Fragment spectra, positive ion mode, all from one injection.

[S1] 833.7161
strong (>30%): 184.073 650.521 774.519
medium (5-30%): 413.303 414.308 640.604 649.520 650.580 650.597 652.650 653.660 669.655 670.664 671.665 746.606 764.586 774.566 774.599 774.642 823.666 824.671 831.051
Mass differences fit C3H9N to 774.642, C6H10O5 to 671.665. Eluted at 8.0 min.

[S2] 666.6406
strong (>30%): 339.291 [C21H39O3+] 367.321 [C23H43O3+] 631.566
medium (5-30%): 311.296 [C20H39O2+] 648.626 [C42H82NO3+ (H2O lost)] 649.576
weak (<5%): 88.113 184.070 280.265 293.289 365.301 368.385 369.348 369.360 371.371 630.608 630.633 664.499
Ion formula C42H84NO4+; adduct and structure open. (p = 0.96). Eluted at 8.5 min.

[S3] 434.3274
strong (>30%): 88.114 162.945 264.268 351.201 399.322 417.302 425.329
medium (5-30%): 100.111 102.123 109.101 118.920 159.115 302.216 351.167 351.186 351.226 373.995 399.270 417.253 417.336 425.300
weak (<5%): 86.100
Mass differences fit NH3 to 417.302. Low-mass fragments fit 109.101 C8H13+. Eluted at 8.5 min.

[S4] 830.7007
strong (>30%): 830.704 [C48H97NO7P+ precursor]
medium (5-30%): 184.073 [C5H15NO4P+]
weak (<5%): 185.077 599.505 771.488
Likely the lipid PC O-40:1 (C48H96NO7P, [M+H]+). (p = 0.82). Eluted at 9.0 min.

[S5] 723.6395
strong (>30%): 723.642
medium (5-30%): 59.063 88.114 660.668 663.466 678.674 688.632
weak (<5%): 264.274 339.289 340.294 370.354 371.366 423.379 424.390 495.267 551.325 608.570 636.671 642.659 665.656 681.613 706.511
Best ion formula, uncertain: C47H83N2O3+. This ion alone may not settle the call. Eluted at 9.3 min.

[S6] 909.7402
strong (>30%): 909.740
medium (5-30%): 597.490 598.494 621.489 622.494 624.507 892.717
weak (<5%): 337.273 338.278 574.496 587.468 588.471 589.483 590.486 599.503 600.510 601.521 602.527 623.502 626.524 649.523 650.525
Best ion formula, uncertain: C57H98NO7+. Eluted at 9.4 min.

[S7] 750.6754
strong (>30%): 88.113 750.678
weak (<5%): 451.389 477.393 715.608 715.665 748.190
Low-mass fragments fit 88.113 C5H14N+. Tentative formulas, best first: C43H93NO6P+, score 0.29. Eluted at 9.5 min.

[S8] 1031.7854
strong (>30%): 936.559 971.711 [C65H95O6+ (C2H8N2 lost)] 973.718 [C64H95NO6+•] 1031.783 [C67H103N2O6+ precursor]
medium (5-30%): 88.112 [C5H14N+] 946.715 949.719 [C65H93N2O3+ (C2H10O3 lost)] 987.725 [C64H95N2O6+ (C3H8 lost)]
weak (<5%): 613.615 621.496 712.320 750.484 822.472 864.567 946.678 949.688 966.592 966.630 978.652 996.641 996.680 1013.631
Best ion formula, uncertain: C67H103N2O6+. This ion alone may not settle the call. (p = 0.76). Eluted at 9.7 min.

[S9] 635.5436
strong (>30%): 369.353 [C27H45+] 635.539 [C43H71O3+ precursor]
medium (5-30%): 249.185 [C16H25O2+] 493.483 553.460 [C37H61O3+ (C6H10 lost)] 562.402
weak (<5%): 88.114 123.119 125.056 135.117 143.071 161.131 187.144 203.179 [C15H23+] 243.213 [C18H27+] 247.254 267.193 285.252 287.277 347.258 385.342 591.554 [C42H71O+ (CO2 lost)]
Tentatively CCCCc1ccc(CCCCCCCC(=O)OC2CCC3(C)C(=CCC4C3CCC3(C)C(C(C)CCCC(C)C)CCC43)C2)o1 or a related isomer (C43H70O3, [M+H]+). Class: Steroids and steroid derivatives. (p = 0.51). Eluted at 9.8 min.
Possible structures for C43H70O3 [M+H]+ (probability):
  CCCCCc1oc(CCCCC(=O)OC2CCC3(C)C(=CCC4C3CCC3(C)C(C(C)CCCC(C)C)CCC43)C2)c(C)c1C 0.08
  CCCCc1ccc(CCCCCCCC(=O)OC2CCC3(C)C(=CCC4C3CCC3(C)C(C(C)CCCC(C)C)CCC43)C2)o1 0.07
  CCCCCc1ccc(CCCCCCC(=O)OC2CCC3(C)C(=CCC4C3CCC3(C)C(C(C)CCCC(C)C)CCC43)C2)o1 0.07
  CCCCCCc1ccc(CCCCCC(=O)OC2CCC3(C)C(=CCC4C3CCC3(C)C(C(C)CCCC(C)C)CCC43)C2)o1 0.06
  CCCCCCc1cc(C)c(CCCCC(=O)OC2CCC3(C)C(=CCC4C3CCC3(C)C(C(C)CCCC(C)C)CCC43)C2)o1 (in silico) 0.03
  something else 0.69

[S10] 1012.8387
strong (>30%): 1012.830 [C66H110NO6+ precursor]
medium (5-30%): 88.112
weak (<5%): 623.482 [C44H63O2+] 649.515 927.724 995.773
Best ion formula, uncertain: C66H110NO6+. (p = 0.53). Eluted at 9.8 min.

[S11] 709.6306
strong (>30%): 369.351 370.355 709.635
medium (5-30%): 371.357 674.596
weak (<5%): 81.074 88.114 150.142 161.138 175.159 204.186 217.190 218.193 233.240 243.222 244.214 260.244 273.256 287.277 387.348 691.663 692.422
Best ion formula, uncertain: C47H82NO3+. The selected precursor is its M+1 isotope peak. (p = 0.59). Eluted at 9.8 min.

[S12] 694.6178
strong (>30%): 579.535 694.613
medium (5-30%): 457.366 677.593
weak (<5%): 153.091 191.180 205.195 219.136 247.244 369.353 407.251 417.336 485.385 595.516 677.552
Tentative formulas, best first: C46H80NO3+, score 0.48. Eluted at 10.1 min.

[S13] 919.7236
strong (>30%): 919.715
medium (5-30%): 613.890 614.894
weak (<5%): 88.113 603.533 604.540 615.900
Best ion formula, uncertain: C57H100KO6+. This ion alone may not settle the call. Eluted at 10.3 min.

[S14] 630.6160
strong (>30%): 630.619 [C42H80NO2+ precursor]
medium (5-30%): 262.252 [C18H32N+] 264.268 [C18H34N+] 612.611 [C42H78NO+ (H2O lost)]
weak (<5%): 250.252 [C17H32N+] 252.270 280.263 [C18H34NO+] 282.276 368.393 600.606 [C41H78NO+ (CH2O lost)] 613.453
Tentatively the lipid Cer 42:2;O2 (C42H81NO3, [M+H-H2O]+). (p = 0.64). Eluted at 10.3 min.

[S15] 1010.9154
strong (>30%): 1010.907 [C65H120NO6+ precursor]
medium (5-30%): 102.129
weak (<5%): 88.114 100.114 604.532 [C38H70NO4+] 647.652 [C47H83+] 908.770 909.784 925.744 993.736 993.820
Best ion formula, uncertain: C65H120NO6+. (p = 0.72). Eluted at 10.6 min.

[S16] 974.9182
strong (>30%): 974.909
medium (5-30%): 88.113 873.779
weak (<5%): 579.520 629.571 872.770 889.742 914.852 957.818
Best ion formula, uncertain: C62H120NO6+. Eluted at 10.9 min.

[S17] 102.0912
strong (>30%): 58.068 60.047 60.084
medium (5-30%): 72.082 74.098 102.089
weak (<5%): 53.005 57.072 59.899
Best ion formula, uncertain: C5H12NO+. Much of the strong signal is not assigned to this ion. Eluted at 11.7 min.

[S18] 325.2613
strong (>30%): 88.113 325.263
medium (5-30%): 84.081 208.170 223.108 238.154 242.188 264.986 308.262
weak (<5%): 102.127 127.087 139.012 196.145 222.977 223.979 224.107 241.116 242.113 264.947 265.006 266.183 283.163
Low-mass fragments fit 88.113 C5H14N+, 84.081 C5H10N+. Tentative formulas, best first: C17H33N4O2+, score 0.20. Eluted at 12.5 min.

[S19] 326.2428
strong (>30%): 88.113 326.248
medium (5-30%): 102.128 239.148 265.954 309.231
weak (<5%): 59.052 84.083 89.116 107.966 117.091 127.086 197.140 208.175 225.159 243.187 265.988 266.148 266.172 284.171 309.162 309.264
Low-mass fragments fit 102.128 C6H16N+, 88.113 C5H14N+. Eluted at 13.1 min.

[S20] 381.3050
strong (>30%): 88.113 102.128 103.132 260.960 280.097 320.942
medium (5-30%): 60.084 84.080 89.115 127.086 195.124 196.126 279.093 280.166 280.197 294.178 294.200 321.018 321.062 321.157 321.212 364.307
Low-mass fragments fit 102.128 C6H16N+, 88.113 C5H14N+, 84.080 C5H10N+. Eluted at 13.8 min.

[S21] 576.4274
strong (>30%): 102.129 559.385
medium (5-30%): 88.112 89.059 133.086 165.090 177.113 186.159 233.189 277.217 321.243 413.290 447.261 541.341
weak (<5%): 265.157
Tentative formulas, best first: C34H58NO6+, score 0.63. Under C34H58NO6+: main product ions: 413.290 C23H41O6+, 321.243 C20H33O3+, 277.217 C18H29O2+, 233.189 C16H25O+. Eluted at 15.1 min.

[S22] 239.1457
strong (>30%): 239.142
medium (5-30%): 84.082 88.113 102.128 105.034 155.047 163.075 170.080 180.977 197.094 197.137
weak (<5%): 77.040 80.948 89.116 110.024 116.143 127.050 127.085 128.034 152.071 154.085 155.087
Low-mass fragments fit 155.087 C12H11+, 77.040 C6H5+. Eluted at 15.9 min.

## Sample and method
Organism or sample type: Rattus norvegicus
Strain: high capacity runner (HCR)
Method: RP LC-QTOF
Treatment: untrained control
Sex: Male
Time: 4 week of age
Material: plasma
Data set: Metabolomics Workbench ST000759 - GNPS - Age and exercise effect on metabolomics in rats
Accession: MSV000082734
